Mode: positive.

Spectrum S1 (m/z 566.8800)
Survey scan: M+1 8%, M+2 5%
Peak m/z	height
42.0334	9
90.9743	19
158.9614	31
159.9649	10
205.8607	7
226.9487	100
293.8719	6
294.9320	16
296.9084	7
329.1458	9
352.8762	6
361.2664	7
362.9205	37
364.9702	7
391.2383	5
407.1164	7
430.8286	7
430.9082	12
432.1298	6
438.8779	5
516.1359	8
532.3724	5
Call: Likely inorganic or metal-containing ion. Confidence 0.80. Retention 21.1 min. Collision energy 20.

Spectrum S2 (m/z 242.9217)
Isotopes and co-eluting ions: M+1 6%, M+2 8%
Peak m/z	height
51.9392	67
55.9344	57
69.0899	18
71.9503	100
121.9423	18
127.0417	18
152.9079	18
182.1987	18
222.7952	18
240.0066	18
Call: Likely inorganic or metal-containing ion. Confidence 0.65. Retention 21.1 min. Collision energy 20.

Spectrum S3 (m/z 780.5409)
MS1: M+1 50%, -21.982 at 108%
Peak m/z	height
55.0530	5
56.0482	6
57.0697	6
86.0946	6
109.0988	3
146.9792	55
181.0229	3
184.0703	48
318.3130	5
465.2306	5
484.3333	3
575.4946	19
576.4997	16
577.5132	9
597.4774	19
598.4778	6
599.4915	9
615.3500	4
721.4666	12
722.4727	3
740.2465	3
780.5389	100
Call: The ion is C42H80NNaO8P+. Confidence 0.97. Retention 21.1 min. Collision energy 20.
Peaks: 55.0530: C4H7+; 56.0482: C3H6N+; 57.0697: C4H9+; 86.0946: C5H12N+; 181.0229: C3H11NaO5P+; 721.4666: C39H71NaO8P+

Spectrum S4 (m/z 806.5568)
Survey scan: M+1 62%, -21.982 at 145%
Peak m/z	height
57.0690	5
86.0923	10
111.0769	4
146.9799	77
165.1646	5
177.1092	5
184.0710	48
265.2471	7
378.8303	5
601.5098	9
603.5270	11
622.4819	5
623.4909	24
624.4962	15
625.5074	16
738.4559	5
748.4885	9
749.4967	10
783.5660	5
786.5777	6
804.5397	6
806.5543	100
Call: By mass alone: 165.1646 C12H21+, 57.0690 C4H9+. Retention 21.1 min. Collision energy 20.

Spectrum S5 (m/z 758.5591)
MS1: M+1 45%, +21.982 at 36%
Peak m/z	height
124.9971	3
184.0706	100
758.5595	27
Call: Likely the lipid PC 34:2 (C42H80NO8P, [M+H]+). A better scan would help confirm this. Confidence 0.88. Retention 21.1 min. Collision energy 20.
Peaks: 184.0706: C5H15NO4P+; 758.5595: C42H81NO8P+ precursor

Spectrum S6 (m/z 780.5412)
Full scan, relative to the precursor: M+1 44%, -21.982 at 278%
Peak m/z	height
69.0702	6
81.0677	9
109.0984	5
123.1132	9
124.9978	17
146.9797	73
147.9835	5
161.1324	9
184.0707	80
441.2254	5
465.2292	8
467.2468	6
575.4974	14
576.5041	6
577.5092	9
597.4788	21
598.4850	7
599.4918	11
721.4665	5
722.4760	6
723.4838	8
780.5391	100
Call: Best ion formula, uncertain: C42H80NNaO8P+. Class: Glycerophospholipids. Confidence 0.62. Retention 21.1 min. Collision energy 20.
Peaks: 69.0702: C5H9+; 146.9797: C2H5NaO4P+; 161.1324: C12H17+; 721.4665: C39H71NaO8P+; 722.4760: C38H70NNaO8P+; 723.4838: C39H73NaO8P+; 780.5391: C42H80NNaO8P+ precursor

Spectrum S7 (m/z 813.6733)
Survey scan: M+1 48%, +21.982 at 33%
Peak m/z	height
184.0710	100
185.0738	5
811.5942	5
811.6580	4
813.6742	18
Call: Likely the lipid SM 42:2;O2 (C47H93N2O6P, [M+H]+). Confidence 0.89. Retention 21.1 min. Collision energy 20.
Peaks: 184.0710: C5H15NO4P+; 813.6742: C47H94N2O6P+ precursor

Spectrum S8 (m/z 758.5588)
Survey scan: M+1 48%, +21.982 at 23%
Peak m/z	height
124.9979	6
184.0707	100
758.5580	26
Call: Likely the lipid PC 34:2 (C42H80NO8P, [M+H]+). A better scan would help confirm this. Confidence 0.81. Retention 21.1 min. Collision energy 20.
Peaks: 124.9979: C2H6O4P+; 184.0707: C5H15NO4P+; 758.5580: C42H81NO8P+ precursor

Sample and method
Organism or sample type: Homo sapiens
Instrument: Bruker TIMS tof MS
Run details: extract: FASP filtrate; material: urine; sample source: Urine; factor: Metabolite peak Area
Data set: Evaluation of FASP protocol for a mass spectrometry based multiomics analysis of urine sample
